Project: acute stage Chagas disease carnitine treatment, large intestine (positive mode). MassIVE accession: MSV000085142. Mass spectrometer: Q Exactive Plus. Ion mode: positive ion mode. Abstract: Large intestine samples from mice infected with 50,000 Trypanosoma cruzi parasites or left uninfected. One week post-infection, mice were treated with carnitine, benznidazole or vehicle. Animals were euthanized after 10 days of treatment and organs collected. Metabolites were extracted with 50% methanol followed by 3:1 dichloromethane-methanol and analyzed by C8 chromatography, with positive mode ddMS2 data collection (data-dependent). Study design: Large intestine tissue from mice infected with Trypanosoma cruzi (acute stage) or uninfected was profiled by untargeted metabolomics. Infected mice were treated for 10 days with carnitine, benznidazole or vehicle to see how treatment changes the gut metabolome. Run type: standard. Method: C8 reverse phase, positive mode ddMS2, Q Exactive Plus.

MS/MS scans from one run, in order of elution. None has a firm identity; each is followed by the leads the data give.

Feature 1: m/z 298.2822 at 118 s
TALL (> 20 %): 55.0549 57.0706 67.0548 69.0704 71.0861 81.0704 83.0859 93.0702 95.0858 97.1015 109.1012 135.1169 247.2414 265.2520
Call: Ion formula probably C19H37O2+. The selected precursor is its M+1 isotope peak.

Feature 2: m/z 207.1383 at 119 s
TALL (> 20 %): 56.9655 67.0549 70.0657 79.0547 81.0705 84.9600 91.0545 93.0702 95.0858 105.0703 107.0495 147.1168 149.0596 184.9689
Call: Losses from the precursor: C2H4O2 to 147.1168. By mass alone: 147.1168 C11H15+, 107.0495 C7H7O+, 105.0703 C8H9+, 95.0858 C7H11+, 93.0702 C7H9+, 91.0545 C7H7+, 81.0705 C6H9+, 79.0547 C6H7+, 70.0657 C4H8N+, 67.0549 C5H7+.

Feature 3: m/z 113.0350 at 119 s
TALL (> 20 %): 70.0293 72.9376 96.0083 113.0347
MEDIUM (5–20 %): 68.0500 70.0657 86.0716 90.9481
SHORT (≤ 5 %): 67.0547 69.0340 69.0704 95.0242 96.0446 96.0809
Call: [M+H]+ of C4H4N2O2; a weak lead is Uracil, O=c1cc[nH]c(=O)[nH]1 or something close to it. Class: Diazines.
Peak formulas, by exact mass: 70.0293 = C3H4NO+ loss of HNCO | 95.0242 = C4H3N2O+ loss of H2O | 96.0083 = C4H2NO2+ loss of NH3 | 113.0347 = C4H5N2O2+ precursor
Chance of each structure for C4H4N2O2 [M+H]+: Uracil, O=c1cc[nH]c(=O)[nH]1, p=41% | other, p=59%

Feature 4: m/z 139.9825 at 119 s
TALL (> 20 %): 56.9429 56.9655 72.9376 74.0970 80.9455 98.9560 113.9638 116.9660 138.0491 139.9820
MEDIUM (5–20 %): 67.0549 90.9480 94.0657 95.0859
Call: Likely inorganic or metal-containing ion.

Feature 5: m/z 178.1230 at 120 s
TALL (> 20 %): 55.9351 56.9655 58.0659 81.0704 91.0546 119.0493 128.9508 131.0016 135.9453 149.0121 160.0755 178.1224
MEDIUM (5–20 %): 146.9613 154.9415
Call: Ion formula probably C11H16NO+. Some main peaks are unassigned, so the spectrum may be mixed.

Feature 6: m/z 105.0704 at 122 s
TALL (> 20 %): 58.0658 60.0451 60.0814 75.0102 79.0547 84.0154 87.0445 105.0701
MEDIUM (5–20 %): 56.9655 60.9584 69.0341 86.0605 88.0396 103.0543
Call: By mass alone: 103.0543 C8H7+, 79.0547 C6H7+.

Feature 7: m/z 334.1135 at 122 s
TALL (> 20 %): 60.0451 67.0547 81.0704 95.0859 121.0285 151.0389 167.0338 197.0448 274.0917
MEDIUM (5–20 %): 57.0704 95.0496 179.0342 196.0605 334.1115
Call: The ion is C13H20NO9+.
Peak formulas, by exact mass: 57.0704 = C4H9+ | 60.0451 = C2H6NO+ | 67.0547 = C5H7+ | 81.0704 = C6H9+ | 95.0496 = C6H7O+ | 95.0859 = C7H11+ | 121.0285 = C7H5O2+ | 151.0389 = C8H7O3+ | 167.0338 = C8H7O4+ | 179.0342 = C9H7O4+ | 196.0605 = C9H10NO4+ | 197.0448 = C9H9O5+ | 334.1115 = C13H20NO9+ precursor

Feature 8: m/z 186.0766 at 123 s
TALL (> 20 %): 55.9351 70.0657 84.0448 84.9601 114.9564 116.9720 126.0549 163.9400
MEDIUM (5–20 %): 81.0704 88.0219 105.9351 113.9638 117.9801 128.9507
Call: Ion formula probably C8H12NO4+. This scan alone may not settle the call. Some main peaks are unassigned, so the spectrum may be mixed.

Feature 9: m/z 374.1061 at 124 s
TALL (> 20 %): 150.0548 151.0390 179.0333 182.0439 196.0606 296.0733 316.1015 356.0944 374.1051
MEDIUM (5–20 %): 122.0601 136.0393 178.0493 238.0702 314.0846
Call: Ion C13H21NNaO10+, likely [M+Na]+ of C13H21NO10; structure open. This scan alone may not settle the call.
Peak formulas, by exact mass: 122.0601 = C7H8NO+ | 136.0393 = C7H6NO2+ | 150.0548 = C8H8NO2+ | 151.0390 = C8H7O3+ | 178.0493 = C9H8NO3+ | 179.0333 = C9H7O4+ | 196.0606 = C9H10NO4+ | 314.0846 = C11H17NNaO8+ loss of C2H4O2 | 316.1015 = C11H19NNaO8+ loss of C2H2O2 | 374.1051 = C13H21NNaO10+ precursor
Chance of each structure for C13H21NO10 [M+Na]+: N-Acetyl-9-O-acetylneuraminic acid, CC(=O)NC1C(O)CC(O)(C(=O)O)OC1C(O)C(O)COC(C)=O, p=15% | CC(=O)NC1C(OC(C)=O)CC(O)(C(=O)O)OC1C(O)C(O)CO, p=7% | CC(=O)N(C(C)=O)C1C(O)CC(O)(C(=O)O)OC1C(O)C(O)CO, p=4% | 7-O-Acetyl-N-acetylneuraminic acid, CC(=O)NC1C(O)CC(O)(C(=O)O)OC1C(OC(C)=O)C(O)CO, p=3% | other, p=71%

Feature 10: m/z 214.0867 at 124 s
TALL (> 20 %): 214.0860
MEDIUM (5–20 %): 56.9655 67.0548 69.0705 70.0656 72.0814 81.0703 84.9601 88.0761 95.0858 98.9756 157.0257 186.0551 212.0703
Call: Losses from the precursor: C2H4 to 186.0551. By mass alone: 88.0761 C4H10NO+, 81.0703 C6H9+, 72.0814 C4H10N+, 67.0548 C5H7+.

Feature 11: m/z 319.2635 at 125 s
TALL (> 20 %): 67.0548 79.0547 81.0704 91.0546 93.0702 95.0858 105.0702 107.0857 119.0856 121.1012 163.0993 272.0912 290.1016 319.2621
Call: Tentatively the lipid FA 20:3;O methyl ester (C21H36O3, [M+H-H2O]+).
Peak formulas, by exact mass: 67.0548 = C5H7+ | 79.0547 = C6H7+ | 81.0704 = C6H9+ | 91.0546 = C7H7+ | 93.0702 = C7H9+ | 95.0858 = C7H11+ | 105.0702 = C8H9+ | 107.0857 = C8H11+ | 119.0856 = C9H11+ | 121.1012 = C9H13+ | 319.2621 = C21H35O2+ precursor

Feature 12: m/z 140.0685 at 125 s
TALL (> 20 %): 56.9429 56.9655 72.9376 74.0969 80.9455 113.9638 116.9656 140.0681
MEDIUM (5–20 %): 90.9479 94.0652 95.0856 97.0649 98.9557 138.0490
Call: Likely inorganic or metal-containing ion. This scan alone may not settle the call.

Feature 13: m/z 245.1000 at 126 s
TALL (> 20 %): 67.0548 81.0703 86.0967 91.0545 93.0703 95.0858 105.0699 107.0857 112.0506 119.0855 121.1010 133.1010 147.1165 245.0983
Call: By mass alone: 133.1010 C10H13+, 121.1010 C9H13+, 119.0855 C9H11+, 112.0506 C4H6N3O+, 107.0857 C8H11+, 105.0699 C8H9+, 95.0858 C7H11+, 93.0703 C7H9+, 91.0545 C7H7+, 86.0967 C5H12N+, 81.0703 C6H9+, 67.0548 C5H7+.

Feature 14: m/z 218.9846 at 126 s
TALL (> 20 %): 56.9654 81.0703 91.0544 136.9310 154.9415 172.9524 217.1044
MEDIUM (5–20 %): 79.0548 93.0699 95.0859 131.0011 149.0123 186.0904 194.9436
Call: Likely inorganic or metal-containing ion. This scan alone may not settle the call.

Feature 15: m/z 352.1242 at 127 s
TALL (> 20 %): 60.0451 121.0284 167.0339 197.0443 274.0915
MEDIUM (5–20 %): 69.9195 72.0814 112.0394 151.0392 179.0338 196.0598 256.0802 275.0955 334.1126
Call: Ion C13H22NO10+, likely [M+H]+ of C13H21NO10; structure open.
Peak formulas, by exact mass: 60.0451 = C2H6NO+ | 72.0814 = C4H10N+ | 112.0394 = C5H6NO2+ | 121.0284 = C7H5O2+ | 151.0392 = C8H7O3+ | 167.0339 = C8H7O4+ | 179.0338 = C9H7O4+
Chance of each structure for C13H21NO10 [M+H]+: N-Acetyl-9-O-acetylneuraminic acid, CC(=O)NC1C(O)CC(O)(C(=O)O)OC1C(O)C(O)COC(C)=O, p=28% | CC(=O)NC1C(OC(C)=O)CC(O)(C(=O)O)OC1C(O)C(O)CO, p=12% | 7-O-Acetyl-N-acetylneuraminic acid, CC(=O)NC1C(O)CC(O)(C(=O)O)OC1C(OC(C)=O)C(O)CO, p=7% | CC(=O)NC1C(O)CC(OC(C)=O)(C(=O)O)OC1C(O)C(O)CO, p=4% | CC(=O)N(C(C)=O)C1C(O)CC(O)(C(=O)O)OC1C(O)C(O)CO, p=3% | other, p=46%

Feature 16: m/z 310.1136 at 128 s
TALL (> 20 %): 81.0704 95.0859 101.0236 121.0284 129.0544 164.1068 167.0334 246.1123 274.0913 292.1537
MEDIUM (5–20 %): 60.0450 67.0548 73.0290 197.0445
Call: [M+H]+ of C11H19NO9; probably N-acetylneuraminate, CC(=O)NC1C(O)CC(O)(C(=O)O)OC1C(O)C(O)CO or a near isomer.
Peak formulas, by exact mass: 60.0450 = C2H6NO+ | 67.0548 = C5H7+ | 73.0290 = C3H5O2+ | 81.0704 = C6H9+ | 95.0859 = C7H11+ | 101.0236 = C4H5O3+ | 121.0284 = C7H5O2+ | 129.0544 = C6H9O3+ | 164.1068 = C10H14NO+ | 167.0334 = C8H7O4+ | 197.0445 = C9H9O5+
Chance of each structure for C11H19NO9 [M+H]+: N-acetylneuraminate, CC(=O)NC1C(O)CC(O)(C(=O)O)OC1C(O)C(O)CO, p=48% | Aceneuramic acid, CC(=O)NC(C(O)CC(=O)C(=O)O)C(O)C(O)C(O)CO, p=17% | CC(=O)NC1C(O)CC2(OC1C(O)C(O)CO)OC2(O)O, p=5% | CN(C=O)C1C(O)CC(O)(C(=O)O)OC1C(O)C(O)CO, p=5% | CC(=O)NC1C(O)CC(O)(C(=O)O)OC(CO)C(O)C1O, p=3% | other, p=22%

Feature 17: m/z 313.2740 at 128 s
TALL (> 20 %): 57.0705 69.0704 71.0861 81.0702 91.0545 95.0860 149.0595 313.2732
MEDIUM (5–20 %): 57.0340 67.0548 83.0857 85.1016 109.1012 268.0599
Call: By mass alone: 109.1012 C8H13+, 95.0860 C7H11+, 91.0545 C7H7+, 85.1016 C6H13+, 83.0857 C6H11+, 81.0702 C6H9+, 71.0861 C5H11+, 69.0704 C5H9+, 67.0548 C5H7+, 57.0340 C3H5O+.

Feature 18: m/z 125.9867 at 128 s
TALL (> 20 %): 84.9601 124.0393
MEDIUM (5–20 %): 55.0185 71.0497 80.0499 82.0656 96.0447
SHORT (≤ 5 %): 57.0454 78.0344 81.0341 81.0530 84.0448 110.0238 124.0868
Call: No annotation.

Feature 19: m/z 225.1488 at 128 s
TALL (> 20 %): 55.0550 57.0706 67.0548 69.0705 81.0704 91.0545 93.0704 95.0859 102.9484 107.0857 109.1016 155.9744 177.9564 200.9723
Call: By mass alone: 109.1016 C8H13+, 107.0857 C8H11+, 95.0859 C7H11+, 93.0704 C7H9+, 91.0545 C7H7+, 81.0704 C6H9+, 69.0705 C5H9+, 67.0548 C5H7+.

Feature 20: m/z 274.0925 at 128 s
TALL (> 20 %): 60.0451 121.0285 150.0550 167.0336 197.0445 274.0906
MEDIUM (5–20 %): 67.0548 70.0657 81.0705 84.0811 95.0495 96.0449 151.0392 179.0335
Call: Ion C11H16NO7+, likely [M+H-2H2O]+ of C11H19NO9; structure open. Class: Organooxygen compounds.
Peak formulas, by exact mass: 60.0451 = C2H6NO+ | 67.0548 = C5H7+ | 70.0657 = C4H8N+ | 81.0705 = C6H9+ | 84.0811 = C5H10N+ | 95.0495 = C6H7O+ | 96.0449 = C5H6NO+ | 121.0285 = C7H5O2+ | 150.0550 = C8H8NO2+ | 151.0392 = C8H7O3+ | 167.0336 = C8H7O4+ | 179.0335 = C9H7O4+ loss of C2H9NO3 | 197.0445 = C9H9O5+ loss of C2H7NO2 | 274.0906 = C11H16NO7+ precursor
Chance of each structure: N-acetylneuraminate, CC(=O)NC1C(O)CC(O)(C(=O)O)OC1C(O)C(O)CO as [M+H-2H2O]+, p=30% | 5-N-Acetyl-2-deoxy-2,3-didehydro-neuraminic acid, CC(=O)NC1C(O)C=C(C(=O)O)OC1C(O)C(O)CO as [M+H-H2O]+, p=21% | N-acetyl-2,7-anhydro-alpha-neuraminic acid, CC(=O)NC1C(O)CC2(C(=O)O)OC(C(O)CO)C1O2 as [M+H-H2O]+, p=4% | CC(=O)NC1C2CC(O)(OC1C(O)C(O)CO)C(=O)O2 as [M+H-H2O]+, p=4% | other, p=41%

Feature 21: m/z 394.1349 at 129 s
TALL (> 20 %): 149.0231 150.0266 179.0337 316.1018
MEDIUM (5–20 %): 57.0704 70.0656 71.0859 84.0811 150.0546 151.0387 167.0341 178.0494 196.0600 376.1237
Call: Ion C15H24NO11+, likely [M+H]+ of C15H23NO11; structure open.
Peak formulas, by exact mass: 57.0704 = C4H9+ | 70.0656 = C4H8N+ | 71.0859 = C5H11+ | 84.0811 = C5H10N+ | 149.0231 = C8H5O3+ | 150.0546 = C8H8NO2+ | 151.0387 = C8H7O3+ | 167.0341 = C8H7O4+ | 178.0494 = C9H8NO3+ | 179.0337 = C9H7O4+ | 196.0600 = C9H10NO4+ | 376.1237 = C15H22NO10+ loss of H2O
Chance of each structure for C15H23NO11 [M+H]+: CC(=O)NC1C(O)CC(O)(C(=O)O)OC1C(OC(C)=O)C(O)COC(C)=O, p=10% | CC(=O)NC(C(O)CC(=O)C(=O)O)C(O)C(OC(C)=O)C(O)COC(C)=O, p=4% | CC(=O)NC1C(O)CC(O)(C(=O)O)OC1C(O)C(COC(C)=O)OC(C)=O, p=4% | other, p=82%

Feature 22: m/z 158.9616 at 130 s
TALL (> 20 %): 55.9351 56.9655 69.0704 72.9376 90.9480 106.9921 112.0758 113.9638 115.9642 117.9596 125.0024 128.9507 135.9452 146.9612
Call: Likely inorganic or metal-containing ion.

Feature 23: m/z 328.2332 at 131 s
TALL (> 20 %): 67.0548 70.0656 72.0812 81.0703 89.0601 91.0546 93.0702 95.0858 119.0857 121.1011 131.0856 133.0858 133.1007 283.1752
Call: Ion formula probably C14H34NO7+. The call may need more than this one scan.
Peak formulas, by exact mass: 67.0548 = C5H7+ | 81.0703 = C6H9+ | 89.0601 = C4H9O2+ | 91.0546 = C7H7+ | 93.0702 = C7H9+ | 95.0858 = C7H11+ | 119.0857 = C9H11+ | 121.1011 = C9H13+ | 131.0856 = C10H11+ | 133.0858 = C6H13O3+ | 133.1007 = C10H13+ | 283.1752 = C12H27O7+ loss of C2H7N

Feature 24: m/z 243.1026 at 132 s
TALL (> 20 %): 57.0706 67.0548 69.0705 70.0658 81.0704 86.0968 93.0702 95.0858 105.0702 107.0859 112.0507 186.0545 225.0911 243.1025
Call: By mass alone: 112.0507 C4H6N3O+, 107.0859 C8H11+, 105.0702 C8H9+, 95.0858 C7H11+, 93.0702 C7H9+, 86.0968 C5H12N+, 81.0704 C6H9+, 70.0658 C4H8N+, 69.0705 C5H9+, 67.0548 C5H7+.

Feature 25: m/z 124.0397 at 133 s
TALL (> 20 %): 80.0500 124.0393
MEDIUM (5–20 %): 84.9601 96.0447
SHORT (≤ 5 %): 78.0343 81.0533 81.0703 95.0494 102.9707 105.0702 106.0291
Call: [M+H]+ of C6H5NO2; probably nicotinic acid, O=C(O)c1cccnc1 or a near isomer. Class: Pyridines and derivatives.
Peak formulas, by exact mass: 78.0343 = C5H4N+ loss of CH2O2 | 80.0500 = C5H6N+ loss of CO2 | 96.0447 = C5H6NO+ loss of CO | 106.0291 = C6H4NO+ loss of H2O | 124.0393 = C6H6NO2+ precursor
Chance of each structure for C6H5NO2 [M+H]+: nicotinic acid, O=C(O)c1cccnc1, p=46% | other, p=54%

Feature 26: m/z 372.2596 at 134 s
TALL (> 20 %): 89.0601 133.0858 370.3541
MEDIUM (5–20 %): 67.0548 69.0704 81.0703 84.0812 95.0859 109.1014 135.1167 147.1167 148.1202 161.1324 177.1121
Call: By mass alone: 161.1324 C12H17+, 147.1167 C11H15+, 135.1167 C10H15+, 133.0858 C6H13O3+, 109.1014 C8H13+, 95.0859 C7H11+, 89.0601 C4H9O2+, 84.0812 C5H10N+, 81.0703 C6H9+, 69.0704 C5H9+, 67.0548 C5H7+.

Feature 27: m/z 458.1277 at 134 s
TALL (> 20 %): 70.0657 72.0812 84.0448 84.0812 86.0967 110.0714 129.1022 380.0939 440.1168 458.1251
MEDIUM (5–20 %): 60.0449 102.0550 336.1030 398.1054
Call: Losses from the precursor: H2O to 440.1168. By mass alone: 129.1022 C6H13N2O+, 110.0714 C5H8N3+, 102.0550 C4H8NO2+, 86.0967 C5H12N+, 84.0812 C5H10N+, 84.0448 C4H6NO+, 72.0812 C4H10N+, 70.0657 C4H8N+, 60.0449 C2H6NO+.

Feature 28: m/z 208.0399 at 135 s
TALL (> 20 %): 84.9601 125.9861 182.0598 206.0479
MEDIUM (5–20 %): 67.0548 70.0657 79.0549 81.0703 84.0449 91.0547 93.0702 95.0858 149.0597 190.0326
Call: By mass alone: 84.0449 C4H6NO+, 70.0657 C4H8N+.

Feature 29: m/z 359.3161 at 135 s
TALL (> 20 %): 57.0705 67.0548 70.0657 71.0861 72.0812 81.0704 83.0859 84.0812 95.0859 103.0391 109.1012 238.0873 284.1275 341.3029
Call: By mass alone: 109.1012 C8H13+, 103.0391 C4H7O3+, 95.0859 C7H11+, 84.0812 C5H10N+, 83.0859 C6H11+, 81.0704 C6H9+, 72.0812 C4H10N+, 71.0861 C5H11+, 70.0657 C4H8N+, 67.0548 C5H7+.
